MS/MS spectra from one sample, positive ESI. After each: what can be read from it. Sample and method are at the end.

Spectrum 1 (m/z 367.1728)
strong (>30%): 89.060 [C4H9O2+] 121.063 [C6H10NaO+] 123.042 [C5H8NaO2+] 123.081 [C8H11O+] 133.086 [C6H13O3+] 137.058 [C6H10NaO2+] 151.097 [C6H15O4+] 237.110 [C11H18NaO4+] 239.149 [C10H23O6+]
medium (5-30%): 164.081
Assignment: Ion C17H28NaO7+, likely [M+Na]+ of C17H28O7; structure open. Retention 4.6 min.

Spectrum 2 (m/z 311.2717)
strong (>30%): 81.070 [C6H9+] 95.086 [C7H11+] 107.086 [C8H11+] 109.101 [C8H13+] 121.102 [C9H13+] 311.270 [C18H35N2O2+ (precursor)]
medium (5-30%): 83.086 [C6H11+] 123.081 [C8H11O+] 123.117 [C9H15+] 281.260 [C17H33N2O+]
Assignment: Ion formula probably C18H35N2O2+. Retention 4.6 min.

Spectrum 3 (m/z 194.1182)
strong (>30%): 135.045 [C8H7O2+] 139.076 [C8H11O2+] 194.118 [C11H16NO2+ (precursor)]
medium (5-30%): 57.070 [C4H9+] 58.066 [C3H8N+] 89.060 95.086 [C7H11+] 121.101 [C9H13+] 135.117 [C10H15+] 137.097 [C9H13O+]
Assignment: Ion formula probably C11H16NO2+. Retention 4.7 min.
